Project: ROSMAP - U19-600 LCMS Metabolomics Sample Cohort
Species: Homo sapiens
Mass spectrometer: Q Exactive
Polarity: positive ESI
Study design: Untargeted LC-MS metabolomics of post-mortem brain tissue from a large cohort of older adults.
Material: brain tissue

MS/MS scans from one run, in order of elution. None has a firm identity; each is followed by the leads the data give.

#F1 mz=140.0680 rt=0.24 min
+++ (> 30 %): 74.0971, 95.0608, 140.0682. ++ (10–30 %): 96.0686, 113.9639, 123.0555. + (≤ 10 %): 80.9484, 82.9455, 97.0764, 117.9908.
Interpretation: Likely inorganic or metal-containing ion. This scan alone may not settle the call. Estimated probability 0.77.

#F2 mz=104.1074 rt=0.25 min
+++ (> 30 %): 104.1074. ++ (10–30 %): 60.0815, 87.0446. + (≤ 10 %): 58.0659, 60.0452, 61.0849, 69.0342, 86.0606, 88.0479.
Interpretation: Best structure, with high confidence: Choline, C[N+](C)(C)CCO (C5H14NO, [M]+).

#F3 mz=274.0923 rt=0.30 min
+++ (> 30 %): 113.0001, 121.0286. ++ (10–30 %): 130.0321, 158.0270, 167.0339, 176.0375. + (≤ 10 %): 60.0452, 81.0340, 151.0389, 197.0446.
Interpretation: Best ion formula, uncertain: C11H16NO7+. Some main peaks are unassigned, so the spectrum may be mixed.

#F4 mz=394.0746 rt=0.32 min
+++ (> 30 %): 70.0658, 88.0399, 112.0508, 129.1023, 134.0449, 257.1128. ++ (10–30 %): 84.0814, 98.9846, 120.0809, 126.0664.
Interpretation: By mass alone: 129.1023 C6H13N2O+, 126.0664 C5H8N3O+, 120.0809 C8H10N+, 112.0508 C4H6N3O+, 88.0399 C3H6NO2+, 84.0814 C5H10N+. Possible markers: 120.0809 (phenylalanine immonium), 84.0814 (lysine or pipecolate immonium). Formula: undetermined. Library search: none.

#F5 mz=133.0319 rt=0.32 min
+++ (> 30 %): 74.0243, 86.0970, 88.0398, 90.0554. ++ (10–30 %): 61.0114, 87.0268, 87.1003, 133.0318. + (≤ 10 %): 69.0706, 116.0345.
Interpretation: Precursor loses CH2O2 to 87.0268. Formula: undetermined. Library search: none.

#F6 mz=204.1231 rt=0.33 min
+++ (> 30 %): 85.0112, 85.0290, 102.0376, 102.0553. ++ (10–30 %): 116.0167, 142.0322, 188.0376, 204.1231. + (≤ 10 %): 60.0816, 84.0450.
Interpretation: Composition C9H18NO4+; not identified further. This scan alone may not settle the call. Some main peaks are unassigned, so the spectrum may be mixed.

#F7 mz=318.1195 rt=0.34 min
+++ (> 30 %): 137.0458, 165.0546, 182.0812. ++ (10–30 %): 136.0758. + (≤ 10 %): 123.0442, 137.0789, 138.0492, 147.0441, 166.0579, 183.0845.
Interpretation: Ranked ion formulas (unconfirmed): C14H16N5O4+, score 0.85. The first would be C14H15N5O4 as [M+H]+. Under C14H16N5O4+: peaks explained: 182.0812 C9H12NO3+, 165.0546 C9H9O3+, 137.0458 C5H5N4O+, 136.0758 C8H10NO+. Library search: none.

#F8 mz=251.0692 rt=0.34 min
+++ (> 30 %): 112.0219 [C5H6NS+], 169.0608 [C7H9N2O3+]. ++ (10–30 %): 125.0711 [C6H9N2O+], 215.0482 [C8H11N2O3S+]. + (≤ 10 %): 100.0220, 113.0252, 114.0376 [C5H8NS+], 120.0658, 170.0641, 206.0482 [C7H12NO4S+].
Interpretation: Ion C8H15N2O5S+, likely [M+H]+ of C8H14N2O5S; structure open. Class: Carboxylic acids and derivatives. This scan alone may not settle the call. Estimated probability 0.87.

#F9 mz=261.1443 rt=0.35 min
+++ (> 30 %): 85.0290 [C4H5O2+], 86.0970 [C5H12N+], 98.9846, 132.1020 [C6H14NO2+], 261.1444 [precursor]. ++ (10–30 %): 81.0341 [C5H5O+], 109.0288 [C6H5O2+], 127.0392 [C6H7O3+], 136.0757 [C8H10NO+], 216.0325.
Interpretation: Ion C11H21N2O5+, likely [M+H]+ of C11H20N2O5; structure open. Class: Carboxylic acids and derivatives. Estimated probability 0.82.
Chance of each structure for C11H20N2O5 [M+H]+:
  gamma-Glu-Ile, CCC(C)C(NC(=O)CCC(N)C(=O)O)C(=O)O, p=15%
  gamma-Glutamylleucine, CC(C)CC(NC(=O)CCC(N)C(=O)O)C(=O)O, p=3%
  other, p=82%

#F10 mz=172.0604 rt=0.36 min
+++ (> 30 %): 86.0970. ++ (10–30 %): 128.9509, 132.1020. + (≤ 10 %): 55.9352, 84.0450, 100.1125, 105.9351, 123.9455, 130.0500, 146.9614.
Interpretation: Composition C7H10NO4+; not identified further. Another ion of the same compound would help confirm this. Some main peaks are unassigned, so the spectrum may be mixed.

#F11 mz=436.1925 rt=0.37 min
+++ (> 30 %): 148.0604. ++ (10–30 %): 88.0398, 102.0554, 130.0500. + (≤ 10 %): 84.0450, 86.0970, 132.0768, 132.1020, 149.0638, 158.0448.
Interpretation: Ranked ion formulas (unconfirmed): C17H30N3O10+, score 0.84. The first would be C17H29N3O10 as [M+H]+. Under C17H30N3O10+: fragments: 158.0448 C6H8NO4+, 148.0604 C5H10NO4+, 132.1020 C6H14NO2+, 130.0500 C5H8NO3+, 102.0554 C4H8NO2+, 88.0398 C3H6NO2+, 86.0970 C5H12N+, 84.0450 C4H6NO+. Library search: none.

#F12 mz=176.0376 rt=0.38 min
+++ (> 30 %): 88.0398 [C3H6NO2+], 134.0448. ++ (10–30 %): 74.0243 [C2H4NO2+], 84.0450 [C4H6NO+], 116.0345 [C4H6NO3+], 130.0322 [C5H8NOS+], 130.0500 [C5H8NO3+], 176.0376 [precursor]. + (≤ 10 %): 70.0294 [C3H4NO+], 158.0447.
Interpretation: Best ion formula, uncertain: C6H10NO3S+. Class: Carboxylic acids and derivatives. Estimated probability 0.75.

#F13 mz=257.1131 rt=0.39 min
+++ (> 30 %): 125.0711 [C6H9N2O+], 240.0866 [C11H14NO5+], 257.1131 [precursor]. ++ (10–30 %): 104.1074 [C5H14NO+], 108.0447 [C6H6NO+]. + (≤ 10 %): 82.0657 [C5H8N+], 97.0288, 126.0745, 149.0233 [C8H5O3+], 241.0901.
Interpretation: [M+H]+ of C11H16N2O5; best candidate, uncertain: 1-(beta-Ribofuranosyl)-1,4-dihydronicotinamide, NC(=O)C1=CN(C2OC(CO)C(O)C2O)C=CC1. Class: Organooxygen compounds. Estimated probability 0.53.
Chance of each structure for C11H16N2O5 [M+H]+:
  1-(beta-Ribofuranosyl)-1,4-dihydronicotinamide, NC(=O)C1=CN(C2OC(CO)C(O)C2O)C=CC1, p=53%
  O=C(NC1OC(CO)C(O)C1O)C1=CN=CCC1, p=4%
  other, p=43%

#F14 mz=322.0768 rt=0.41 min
+++ (> 30 %): 84.0450 [C4H6NO+], 112.0508, 130.0500 [C5H8NO3+], 194.0448 [C9H8NO4+], 212.0553 [C9H10NO5+], 240.0502 [C10H10NO6+], 258.0608 [C10H12NO7+]. ++ (10–30 %): 102.0554 [C4H8NO2+], 174.0396 [C6H8NO5+], 276.0713 [C10H14NO8+].
Interpretation: Ion C11H16NO10+, likely [M+H]+ of C11H15NO10; structure open. Class: Carboxylic acids and derivatives. Estimated probability 0.99.
Chance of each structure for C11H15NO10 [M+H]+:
  O=C(O)CCC(NC(=O)CC(O)(CC(=O)O)C(=O)O)C(=O)O, p=6%
  O=C(O)CCC(NC(=O)C(O)(CC(=O)O)CC(=O)O)C(=O)O, p=5%
  other, p=89%

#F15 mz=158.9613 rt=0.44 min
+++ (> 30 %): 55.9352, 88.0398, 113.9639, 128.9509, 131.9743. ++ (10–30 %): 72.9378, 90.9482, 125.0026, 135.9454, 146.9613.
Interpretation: Likely inorganic or metal-containing ion. Estimated probability 0.80.

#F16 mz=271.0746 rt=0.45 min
+++ (> 30 %): 152.0706 [C8H10NO2+], 271.0746 [precursor]. ++ (10–30 %): 70.0658 [C4H8N+], 134.0602 [C8H8NO+], 150.0551 [C8H8NO2+], 175.1189, 176.0946 [C10H12N2O+•], 219.0763 [C11H11N2O3+], 227.0849 [C10H15N2O2S+], 237.0868 [C11H13N2O4+].
Interpretation: [M+H]+ of C11H14N2O4S; best candidate, uncertain: Cc1ncc(CO)c(C2NC(C(=O)O)CS2)c1O. Estimated probability 0.53.
Chance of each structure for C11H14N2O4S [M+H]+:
  Cc1ncc(CO)c(C2NC(C(=O)O)CS2)c1O, p=53%
  Cc1ncc(CO)c(C=NC(CS)C(=O)O)c1O (in silico), p=7%
  other, p=40%

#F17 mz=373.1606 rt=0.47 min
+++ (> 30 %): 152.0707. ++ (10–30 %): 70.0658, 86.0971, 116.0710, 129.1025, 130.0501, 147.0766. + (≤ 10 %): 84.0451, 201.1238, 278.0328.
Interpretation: By mass alone: 152.0707 C8H10NO2+, 147.0766 C5H11N2O3+, 130.0501 C5H8NO3+, 129.1025 C6H13N2O+, 116.0710 C5H10NO2+, 86.0971 C5H12N+. Possible markers: 86.0971 (leucine or isoleucine immonium). Ranked ion formulas (unconfirmed): C16H25N2O8+, score 0.47. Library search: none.

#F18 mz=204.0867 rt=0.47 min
+++ (> 30 %): 117.0372, 144.0656 [C6H10NO3+]. ++ (10–30 %): 85.0654 [C5H9O+], 98.0605 [C5H8NO+], 116.0708 [C5H10NO2+], 122.0273, 140.1071, 145.0687, 146.9817, 186.1125.
Interpretation: Ion C8H14NO5+, likely [M+H]+ of C8H13NO5; structure open. Class: Carboxylic acids and derivatives. Estimated probability 0.78.

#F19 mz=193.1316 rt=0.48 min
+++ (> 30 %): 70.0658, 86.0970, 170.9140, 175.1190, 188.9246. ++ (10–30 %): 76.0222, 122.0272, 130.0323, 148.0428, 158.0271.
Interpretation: By mass alone: 86.0970 C5H12N+. Possible markers: 86.0970 (leucine or isoleucine immonium). Formula: undetermined. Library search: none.

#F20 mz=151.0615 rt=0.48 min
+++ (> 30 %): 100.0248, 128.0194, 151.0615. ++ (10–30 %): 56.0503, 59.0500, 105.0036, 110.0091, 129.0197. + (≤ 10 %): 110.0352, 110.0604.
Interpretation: Best ion formula, uncertain: C6H7N4O+. This spectrum alone may not be enough to confirm it. Some main peaks are unassigned, so the spectrum may be mixed.

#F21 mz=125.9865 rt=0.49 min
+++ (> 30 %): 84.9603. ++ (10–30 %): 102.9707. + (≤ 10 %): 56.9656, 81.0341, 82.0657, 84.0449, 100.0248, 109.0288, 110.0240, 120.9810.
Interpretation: Reads as calcium adduct ion (CaC3H4NO2+). Estimated probability 0.65.

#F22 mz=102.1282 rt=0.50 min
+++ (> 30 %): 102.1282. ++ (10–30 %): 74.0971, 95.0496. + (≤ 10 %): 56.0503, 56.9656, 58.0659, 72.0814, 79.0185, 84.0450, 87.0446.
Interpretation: Precursor loses C2H4 to 74.0971. Formula: undetermined. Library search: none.

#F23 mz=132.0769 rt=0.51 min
+++ (> 30 %): 74.0243 [C2H4NO2+], 86.0970, 88.0399 [C3H6NO2+], 90.0555 [C3H8NO2+], 103.0546, 132.0769 [precursor]. ++ (10–30 %): 104.0580. + (≤ 10 %): 72.9378, 87.1003, 113.9640.
Interpretation: Composition C4H10N3O2+; not identified further. Class: Carboxylic acids and derivatives. Estimated probability 1.00.

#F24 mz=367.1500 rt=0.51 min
+++ (> 30 %): 120.0810 [C8H10N+], 136.0758 [C8H10NO+], 144.0808 [C10H10N+], 156.0809 [C11H10N+], 188.0707 [C11H10NO2+], 202.0863 [C12H12NO2+], 229.0971 [C13H13N2O2+], 230.0812 [C13H12NO3+], 247.1076 [C13H15N2O3+]. ++ (10–30 %): 184.0756 [C12H10NO+].
Interpretation: Ion C17H23N2O7+, likely [M+H]+ of C17H22N2O7; structure open. Estimated probability 0.77.
Chance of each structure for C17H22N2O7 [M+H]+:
  Tryptophan 2-C-mannoside, NC(Cc1c(C2OC(CO)C(O)C(O)C2O)[nH]c2ccccc12)C(=O)O, p=28%
  1-beta-D-Glucopyranosyl-L-tryptophan, NC(Cc1cn(C2OC(CO)C(O)C(O)C2O)c2ccccc12)C(=O)O, p=7%
  other, p=65%

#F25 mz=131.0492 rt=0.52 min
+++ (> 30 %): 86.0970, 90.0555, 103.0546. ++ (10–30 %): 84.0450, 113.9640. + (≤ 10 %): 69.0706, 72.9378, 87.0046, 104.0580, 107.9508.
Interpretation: Precursor loses CO to 103.0546. By mass alone: 103.0546 C8H7+. Formula: undetermined. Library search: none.

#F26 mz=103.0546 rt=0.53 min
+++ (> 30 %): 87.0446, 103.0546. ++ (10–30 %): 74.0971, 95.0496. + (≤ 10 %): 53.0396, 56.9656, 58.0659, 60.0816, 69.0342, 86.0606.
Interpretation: Formula: undetermined. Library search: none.

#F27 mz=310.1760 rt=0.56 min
+++ (> 30 %): 70.0658 [C4H8N+], 213.1234 [C10H17N2O3+], 310.1759 [precursor]. ++ (10–30 %): 98.0605 [C5H8NO+], 116.0709 [C5H10NO2+], 126.0551 [C6H8NO2+], 195.1128 [C10H15N2O2+], 214.1268. + (≤ 10 %): 136.0759 [C8H10NO+], 165.0547 [C9H9O3+].
Interpretation: Likely Pro-Pro-Pro, O=C(O)C1CCCN1C(=O)C1CCCN1C(=O)C1CCCN1 or a close isomer (C15H23N3O4, [M+H]+). Class: Polypeptides. Estimated probability 0.78.
Chance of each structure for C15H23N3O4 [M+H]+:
  Pro-Pro-Pro, O=C(O)C1CCCN1C(=O)C1CCCN1C(=O)C1CCCN1, p=78%
  other, p=22%

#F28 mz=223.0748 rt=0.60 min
+++ (> 30 %): 88.0220 [C3H6NS+], 90.0554 [C3H8NO2+], 127.0392 [C6H7O3+], 134.0271 [C4H8NO2S+], 155.9746, 172.9525, 200.9723. ++ (10–30 %): 109.0287 [C6H5O2+], 113.9639 [C3NO2S+], 177.9565.
Interpretation: [M+H]+ of C7H14N2O4S, probably Cystathionine, NC(CCSCC(N)C(=O)O)C(=O)O. Class: Carboxylic acids and derivatives. Estimated probability 0.73.
Chance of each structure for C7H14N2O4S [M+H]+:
  Cystathionine, NC(CCSCC(N)C(=O)O)C(=O)O, p=73%
  other, p=27%

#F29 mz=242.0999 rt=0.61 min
+++ (> 30 %): 242.0998 [precursor]. ++ (10–30 %): 98.9846, 109.0287 [C6H5O2+], 112.0372 [C3H7NNaO2+]. + (≤ 10 %): 81.0341 [C5H5O+], 85.0289 [C4H5O2+], 99.0443 [C5H7O2+], 127.0391 [C6H7O3+], 153.0523 [C6H10NaO3+], 224.0895 [C9H15NNaO4+].
Interpretation: [M+Na]+ of C9H17NO5, probably pantothenic acid, CC(C)(CO)C(O)C(=O)NCCC(=O)O. Estimated probability 0.80.
Chance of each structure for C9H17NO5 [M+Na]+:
  pantothenic acid, CC(C)(CO)C(O)C(=O)NCCC(=O)O, p=80%
  other, p=20%

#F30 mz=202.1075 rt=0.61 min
+++ (> 30 %): 86.0969 [C5H12N+], 116.0345 [C4H6NO3+], 132.1020 [C6H14NO2+], 132.9697, 142.0863 [C7H12NO2+], 179.9907, 184.0967 [C9H14NO3+], 202.1074 [precursor]. ++ (10–30 %): 98.0241 [C4H4NO2+], 124.0760 [C7H10NO+].
Interpretation: Composition C9H16NO4+; not identified further. Estimated probability 1.00.
Chance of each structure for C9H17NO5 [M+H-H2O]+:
  pantothenic acid, CC(C)(CO)C(O)C(=O)NCCC(=O)O, p=30%
  other, p=70%
